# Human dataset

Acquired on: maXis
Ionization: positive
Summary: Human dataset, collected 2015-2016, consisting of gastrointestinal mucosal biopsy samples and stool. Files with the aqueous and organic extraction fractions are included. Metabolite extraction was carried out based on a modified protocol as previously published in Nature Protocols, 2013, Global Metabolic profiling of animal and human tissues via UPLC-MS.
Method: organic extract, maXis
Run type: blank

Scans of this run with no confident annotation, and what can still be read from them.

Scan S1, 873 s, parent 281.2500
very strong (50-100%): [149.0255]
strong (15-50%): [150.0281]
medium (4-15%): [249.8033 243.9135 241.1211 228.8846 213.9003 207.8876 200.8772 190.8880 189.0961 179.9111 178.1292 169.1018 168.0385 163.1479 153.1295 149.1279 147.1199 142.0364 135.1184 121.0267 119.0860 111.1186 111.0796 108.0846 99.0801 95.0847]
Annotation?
No confident formula. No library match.

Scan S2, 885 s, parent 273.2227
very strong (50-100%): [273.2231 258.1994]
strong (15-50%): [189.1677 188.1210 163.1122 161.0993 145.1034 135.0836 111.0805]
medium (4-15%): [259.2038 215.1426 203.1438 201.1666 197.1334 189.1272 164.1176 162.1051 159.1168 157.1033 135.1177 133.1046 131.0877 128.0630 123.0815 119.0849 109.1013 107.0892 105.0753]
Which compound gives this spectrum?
Tentative composition C19H29O+.

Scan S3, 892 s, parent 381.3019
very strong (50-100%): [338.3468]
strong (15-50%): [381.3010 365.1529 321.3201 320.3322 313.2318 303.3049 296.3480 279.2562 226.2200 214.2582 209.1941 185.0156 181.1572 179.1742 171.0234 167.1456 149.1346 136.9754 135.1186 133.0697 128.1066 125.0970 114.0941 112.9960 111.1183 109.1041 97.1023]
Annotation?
Low-mass fragments fit 125.0970 C8H13O+, 97.1023 C7H13+. No confident formula. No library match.

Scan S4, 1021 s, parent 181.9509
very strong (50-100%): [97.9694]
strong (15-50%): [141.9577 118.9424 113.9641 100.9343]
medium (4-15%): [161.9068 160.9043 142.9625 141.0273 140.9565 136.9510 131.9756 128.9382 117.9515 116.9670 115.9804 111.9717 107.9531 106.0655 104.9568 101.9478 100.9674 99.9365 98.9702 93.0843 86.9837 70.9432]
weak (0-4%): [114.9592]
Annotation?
Likely inorganic or metal-containing ion. Estimated probability 0.80.

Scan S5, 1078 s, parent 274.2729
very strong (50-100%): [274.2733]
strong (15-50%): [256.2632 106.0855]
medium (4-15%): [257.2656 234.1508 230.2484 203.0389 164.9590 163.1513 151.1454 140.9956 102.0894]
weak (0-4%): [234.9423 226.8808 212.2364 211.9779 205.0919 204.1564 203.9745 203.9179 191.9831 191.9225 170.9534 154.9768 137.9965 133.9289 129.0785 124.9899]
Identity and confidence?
Ion formula C16H36NO2+; adduct and structure open.

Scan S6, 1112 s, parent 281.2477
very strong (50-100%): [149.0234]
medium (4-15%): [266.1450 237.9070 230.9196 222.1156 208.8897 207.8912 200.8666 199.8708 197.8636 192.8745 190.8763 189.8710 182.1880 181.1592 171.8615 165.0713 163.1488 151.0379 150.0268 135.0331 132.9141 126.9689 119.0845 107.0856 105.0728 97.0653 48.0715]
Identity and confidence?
Tentative composition C18H33O2+. Much of the strong signal is not assigned to this ion.

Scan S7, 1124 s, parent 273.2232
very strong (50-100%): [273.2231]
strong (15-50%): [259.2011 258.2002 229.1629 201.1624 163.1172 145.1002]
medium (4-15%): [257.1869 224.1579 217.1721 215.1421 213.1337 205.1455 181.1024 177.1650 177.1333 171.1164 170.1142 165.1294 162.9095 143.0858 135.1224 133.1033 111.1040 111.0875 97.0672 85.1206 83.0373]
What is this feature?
Ion formula C19H29O+; adduct and structure open. A better scan would help confirm this.

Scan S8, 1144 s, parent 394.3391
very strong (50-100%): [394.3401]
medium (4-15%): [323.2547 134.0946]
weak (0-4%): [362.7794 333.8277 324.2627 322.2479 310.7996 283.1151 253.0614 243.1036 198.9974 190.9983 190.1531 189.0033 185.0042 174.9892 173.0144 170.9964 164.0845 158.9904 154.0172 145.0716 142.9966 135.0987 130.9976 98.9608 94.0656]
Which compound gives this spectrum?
Low-mass fragments fit 142.9966 C5H3O5+, 94.0656 C6H8N+. No confident formula. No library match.
